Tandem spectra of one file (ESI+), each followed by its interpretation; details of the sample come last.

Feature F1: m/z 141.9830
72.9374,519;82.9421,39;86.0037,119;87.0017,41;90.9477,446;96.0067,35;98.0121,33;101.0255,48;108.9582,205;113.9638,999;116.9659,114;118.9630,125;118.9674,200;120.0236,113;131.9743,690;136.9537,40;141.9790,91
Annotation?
Reads as inorganic or metal-containing ion. Estimated probability 0.80. RT 2.1 min.

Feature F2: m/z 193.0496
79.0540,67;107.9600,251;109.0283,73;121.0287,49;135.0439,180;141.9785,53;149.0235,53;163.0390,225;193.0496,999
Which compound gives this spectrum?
Composition C10H9O4+; not identified further. Estimated probability 1.00. RT 2.2 min.
Fragment ions: 79.0540 C6H7+; 109.0283 C6H5O2+ (loss of C4H4O2); 121.0287 C7H5O2+ (loss of C3H4O2); 135.0439 C8H7O2+ (loss of C2H2O2); 149.0235 C8H5O3+ (loss of C2H4O); 163.0390 C9H7O3+ (loss of CH2O); 193.0496 C10H9O4+ (precursor)

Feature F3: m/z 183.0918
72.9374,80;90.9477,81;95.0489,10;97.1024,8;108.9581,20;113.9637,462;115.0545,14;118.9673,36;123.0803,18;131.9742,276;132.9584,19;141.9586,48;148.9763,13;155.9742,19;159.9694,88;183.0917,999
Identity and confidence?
Reads as inorganic or metal-containing ion. Estimated probability 0.80. RT 2.2 min.

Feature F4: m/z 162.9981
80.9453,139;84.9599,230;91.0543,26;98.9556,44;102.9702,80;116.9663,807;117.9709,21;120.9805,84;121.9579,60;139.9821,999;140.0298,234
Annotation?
Reads as inorganic or metal-containing ion. Estimated probability 0.80. RT 2.3 min.

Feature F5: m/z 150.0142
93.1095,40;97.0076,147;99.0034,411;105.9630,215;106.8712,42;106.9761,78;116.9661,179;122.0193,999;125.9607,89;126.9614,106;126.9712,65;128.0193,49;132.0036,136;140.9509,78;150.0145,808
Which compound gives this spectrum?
Neutral losses: H2O to 132.0036, CO to 122.0193. RT 2.3 min.

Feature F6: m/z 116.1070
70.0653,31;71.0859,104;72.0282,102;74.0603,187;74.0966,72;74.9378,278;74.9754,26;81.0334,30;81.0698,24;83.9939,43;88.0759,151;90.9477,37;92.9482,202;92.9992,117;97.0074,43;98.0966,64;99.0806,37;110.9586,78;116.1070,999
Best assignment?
Composition C6H14NO+; not identified further. RT 2.3 min.

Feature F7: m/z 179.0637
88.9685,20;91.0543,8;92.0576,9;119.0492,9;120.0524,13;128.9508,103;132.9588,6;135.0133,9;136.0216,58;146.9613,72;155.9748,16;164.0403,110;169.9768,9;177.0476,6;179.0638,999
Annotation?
Best ion formula, uncertain: C9H11N2S+. This spectrum alone may not be enough to confirm it. RT 2.3 min.

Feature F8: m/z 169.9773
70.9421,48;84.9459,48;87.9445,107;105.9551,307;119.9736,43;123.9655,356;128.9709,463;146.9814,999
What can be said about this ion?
Reads as inorganic or metal-containing ion. Estimated probability 0.80. RT 2.4 min.

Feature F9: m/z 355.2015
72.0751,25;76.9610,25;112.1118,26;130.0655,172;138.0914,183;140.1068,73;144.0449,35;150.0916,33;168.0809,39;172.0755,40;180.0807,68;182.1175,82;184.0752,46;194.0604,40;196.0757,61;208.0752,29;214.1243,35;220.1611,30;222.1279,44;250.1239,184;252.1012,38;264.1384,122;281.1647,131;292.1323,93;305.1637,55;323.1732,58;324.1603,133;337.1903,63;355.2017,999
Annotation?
Composition C21H27N2O3+; not identified further. Class: Vobasan alkaloids. Estimated probability 1.00. RT 2.4 min.
Fragment ions: 112.1118 C7H14N+; 130.0655 C9H8N+; 138.0914 C8H12NO+; 140.1068 C8H14NO+; 144.0449 C9H6NO+; 150.0916 C9H12NO+; 168.0809 C12H10N+; 172.0755 C11H10NO+; 180.0807 C13H10N+; 182.1175 C10H16NO2+; 184.0752 C12H10NO+; 194.0604 C13H8NO+; 196.0757 C13H10NO+; 208.0752 C14H10NO+; 222.1279 C16H16N+; 252.1012 C16H14NO2+; 264.1384 C18H18NO+ (loss of C3H9NO2); 281.1647 C18H21N2O+ (loss of C3H6O2); 292.1323 C19H18NO2+ (loss of C2H9NO); 324.1603 C20H22NO3+ (loss of CH5N); 337.1903 C21H25N2O2+ (loss of H2O); 355.2017 C21H27N2O3+ (precursor)

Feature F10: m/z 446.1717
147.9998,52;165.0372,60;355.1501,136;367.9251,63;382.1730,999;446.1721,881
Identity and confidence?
Tentative formulas, best first: C15H33N3O8PS+ 0.27. RT 2.4 min.

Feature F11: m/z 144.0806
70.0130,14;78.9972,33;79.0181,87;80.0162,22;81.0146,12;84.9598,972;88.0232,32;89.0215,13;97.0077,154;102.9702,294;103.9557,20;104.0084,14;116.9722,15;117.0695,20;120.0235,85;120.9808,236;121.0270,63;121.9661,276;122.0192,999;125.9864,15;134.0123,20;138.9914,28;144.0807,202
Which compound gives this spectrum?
Best ion formula, uncertain: C10H10N+. This spectrum alone may not be enough to confirm it. Much of the strong signal is not assigned to this ion. RT 2.4 min.

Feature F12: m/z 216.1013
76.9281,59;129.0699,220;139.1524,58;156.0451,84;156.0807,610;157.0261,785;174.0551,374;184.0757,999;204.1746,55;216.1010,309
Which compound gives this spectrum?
Neutral losses: CH4O to 184.0757, C3H6 to 174.0551, C2H4O2 to 156.0807. RT 2.4 min.

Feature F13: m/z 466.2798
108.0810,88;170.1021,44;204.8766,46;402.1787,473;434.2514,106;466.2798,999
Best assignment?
Best ion formula, uncertain: C25H40NO7+. RT 2.4 min.

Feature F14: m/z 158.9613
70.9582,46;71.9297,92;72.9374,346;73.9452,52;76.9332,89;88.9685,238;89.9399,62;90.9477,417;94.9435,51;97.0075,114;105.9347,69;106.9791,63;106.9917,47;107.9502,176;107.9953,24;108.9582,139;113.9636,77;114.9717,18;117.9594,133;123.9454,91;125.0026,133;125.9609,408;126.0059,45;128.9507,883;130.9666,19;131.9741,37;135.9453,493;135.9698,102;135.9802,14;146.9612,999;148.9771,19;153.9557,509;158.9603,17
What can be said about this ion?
Reads as inorganic or metal-containing ion. Estimated probability 0.80. RT 2.5 min.

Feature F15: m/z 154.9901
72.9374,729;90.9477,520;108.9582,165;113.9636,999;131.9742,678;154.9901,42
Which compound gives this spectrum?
Reads as inorganic or metal-containing ion. Estimated probability 0.80. RT 2.5 min.

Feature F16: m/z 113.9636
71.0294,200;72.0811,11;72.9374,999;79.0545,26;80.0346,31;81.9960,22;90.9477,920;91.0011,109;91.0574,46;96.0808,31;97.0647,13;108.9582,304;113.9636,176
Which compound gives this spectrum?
Probably not a sample metabolite as such: iron adduct ion, FeC2H4NO+. Estimated probability 0.97. RT 2.5 min.

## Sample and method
Acquired on: Q Exactive
Study design: A mixture of natural products from the NIH collection was analysed by LC-MS on a Q Exactive.
Preparation in this study: Natural products mixture analysed on a Q Exactive with a 10 cm C18 column.
Run details: material: NIH natural products mixture; method: Q Exactive, C18 column 10 cm
Dataset: NIH NP mixture UV
Accession: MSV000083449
